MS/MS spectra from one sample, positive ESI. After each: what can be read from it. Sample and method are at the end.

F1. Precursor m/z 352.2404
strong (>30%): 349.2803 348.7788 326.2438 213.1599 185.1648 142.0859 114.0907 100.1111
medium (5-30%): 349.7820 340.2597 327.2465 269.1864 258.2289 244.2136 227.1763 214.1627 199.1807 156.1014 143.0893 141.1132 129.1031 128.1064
By mass alone: 100.1111 C6H14N+. It comes off at 335 s.

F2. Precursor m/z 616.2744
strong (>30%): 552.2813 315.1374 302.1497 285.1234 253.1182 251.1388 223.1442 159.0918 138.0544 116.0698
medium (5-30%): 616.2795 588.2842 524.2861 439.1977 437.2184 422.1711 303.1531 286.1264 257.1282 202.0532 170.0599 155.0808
Mass differences fit CO to 588.2842. By mass alone: 116.0698 C5H10NO2+. It comes off at 407 s.

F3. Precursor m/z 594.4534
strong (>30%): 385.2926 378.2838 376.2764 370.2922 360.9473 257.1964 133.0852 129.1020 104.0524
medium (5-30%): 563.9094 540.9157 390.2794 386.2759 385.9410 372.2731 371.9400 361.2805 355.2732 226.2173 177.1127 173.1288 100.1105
By mass alone: 100.1105 C6H14N+. It comes off at 346 s.

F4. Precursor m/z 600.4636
strong (>30%): 177.1122 [C8H17O4+] 133.0855 [C6H13O3+] 124.0800 102.0664
medium (5-30%): 221.1385 [C10H21O5+] 188.1029 168.1076 166.0900 155.0992 146.0932 144.0766 134.0885 129.1018 120.0789 117.0904 [C6H13O2+]
weak (<5%): 243.1817 232.1293 210.1167 199.1248 175.0959 [C8H15O4+] 131.0693 [C6H11O3+] 115.0742 [C6H11O2+]
[M+NH4]+ of C30H62O10; a weak lead is Polidocanol, CCCCCCCCCCCCOCCOCCOCCOCCOCCOCCOCCOCCOCCO or something close to it. It comes off at 468 s.
Chance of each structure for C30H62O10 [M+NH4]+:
- Polidocanol, CCCCCCCCCCCCOCCOCCOCCOCCOCCOCCOCCOCCOCCO, p=0.62
- CCCCCCCOCCOCCOCCOCCOCCOCCOCCOCCOCCOCCCCC, p=0.04
- CCCCCCCCCCCCC(O)COCCOCCOCCOCCOCCOCCOCCOCCO, p=0.03
- not listed, p=0.31

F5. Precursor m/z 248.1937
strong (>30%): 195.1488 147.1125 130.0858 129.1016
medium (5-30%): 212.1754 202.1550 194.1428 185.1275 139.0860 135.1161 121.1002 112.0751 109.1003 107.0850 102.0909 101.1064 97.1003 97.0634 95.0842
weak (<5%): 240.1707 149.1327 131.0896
By mass alone: 101.1064 C5H13N2+, 97.1003 C7H13+. It comes off at 432 s.

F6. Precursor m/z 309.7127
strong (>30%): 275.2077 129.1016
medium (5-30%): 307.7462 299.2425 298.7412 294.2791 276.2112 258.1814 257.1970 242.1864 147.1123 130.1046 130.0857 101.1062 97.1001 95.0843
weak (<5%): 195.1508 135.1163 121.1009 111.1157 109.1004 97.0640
By mass alone: 101.1062 C5H13N2+, 97.1001 C7H13+. It comes off at 458 s.

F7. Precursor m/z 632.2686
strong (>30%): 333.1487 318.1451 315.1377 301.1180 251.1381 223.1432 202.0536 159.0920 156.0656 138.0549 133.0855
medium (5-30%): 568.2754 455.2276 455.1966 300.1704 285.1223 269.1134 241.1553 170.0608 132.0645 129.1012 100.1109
By mass alone: 132.0645 C5H10NO3+, 100.1109 C6H14N+. It comes off at 378 s.

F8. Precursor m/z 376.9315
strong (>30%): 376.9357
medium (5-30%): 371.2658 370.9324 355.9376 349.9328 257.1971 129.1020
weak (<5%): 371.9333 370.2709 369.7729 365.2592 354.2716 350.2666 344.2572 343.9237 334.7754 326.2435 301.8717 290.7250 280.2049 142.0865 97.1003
By mass alone: 97.1003 C7H13+. It comes off at 332 s.

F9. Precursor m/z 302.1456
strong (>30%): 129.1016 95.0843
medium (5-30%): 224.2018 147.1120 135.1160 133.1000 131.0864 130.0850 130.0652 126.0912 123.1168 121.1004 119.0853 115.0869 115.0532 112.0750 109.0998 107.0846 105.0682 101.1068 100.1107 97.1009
By mass alone: 123.1168 C9H15+, 115.0869 C5H11N2O+, 101.1068 C5H13N2+, 100.1107 C6H14N+, 97.1009 C7H13+. It comes off at 430 s.

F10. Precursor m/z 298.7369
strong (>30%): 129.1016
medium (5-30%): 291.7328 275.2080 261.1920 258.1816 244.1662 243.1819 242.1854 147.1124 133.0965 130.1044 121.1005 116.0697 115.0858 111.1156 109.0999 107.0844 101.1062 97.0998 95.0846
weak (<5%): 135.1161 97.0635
By mass alone: 97.0998 C7H13+. It comes off at 463 s.

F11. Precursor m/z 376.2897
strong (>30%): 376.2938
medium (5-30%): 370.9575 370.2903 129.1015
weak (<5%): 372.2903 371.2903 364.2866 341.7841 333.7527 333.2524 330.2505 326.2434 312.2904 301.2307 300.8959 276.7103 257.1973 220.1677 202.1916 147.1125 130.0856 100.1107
By mass alone: 100.1107 C6H14N+. It comes off at 340 s.

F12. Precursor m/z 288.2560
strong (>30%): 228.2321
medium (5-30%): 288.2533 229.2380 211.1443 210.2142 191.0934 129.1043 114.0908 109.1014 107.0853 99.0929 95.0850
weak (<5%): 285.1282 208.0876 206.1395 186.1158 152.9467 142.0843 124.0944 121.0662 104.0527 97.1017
No confident match or formula. It comes off at 485 s.

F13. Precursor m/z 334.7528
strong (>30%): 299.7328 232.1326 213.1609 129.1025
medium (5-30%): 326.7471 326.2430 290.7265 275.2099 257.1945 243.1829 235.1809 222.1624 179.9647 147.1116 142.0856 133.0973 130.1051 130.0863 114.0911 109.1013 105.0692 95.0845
By mass alone: 109.1013 C8H13+. It comes off at 437 s.

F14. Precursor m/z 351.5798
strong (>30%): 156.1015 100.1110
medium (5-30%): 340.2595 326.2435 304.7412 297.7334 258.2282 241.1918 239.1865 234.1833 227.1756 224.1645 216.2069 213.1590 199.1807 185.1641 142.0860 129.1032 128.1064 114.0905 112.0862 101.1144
By mass alone: 100.1110 C6H14N+. It comes off at 352 s.

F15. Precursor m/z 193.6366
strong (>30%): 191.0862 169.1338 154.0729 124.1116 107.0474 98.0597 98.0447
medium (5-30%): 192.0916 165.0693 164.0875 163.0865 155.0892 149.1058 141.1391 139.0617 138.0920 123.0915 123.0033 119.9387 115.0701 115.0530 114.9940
Unknown. It comes off at 438 s.

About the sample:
Species: Photorhabdus or Xenorhabdus
Acquired on: impact
Preparation in this study: Bacterial cultures grown in two media, extracted with methanol, analysed by LC-MS/MS on a Bruker impact qTOF.
Extract: methanol
Method: Bruker impact qTOF LC-MS/MS
Material: bacterial culture extract
Dataset: PhotoXeno Thai screen
MassIVE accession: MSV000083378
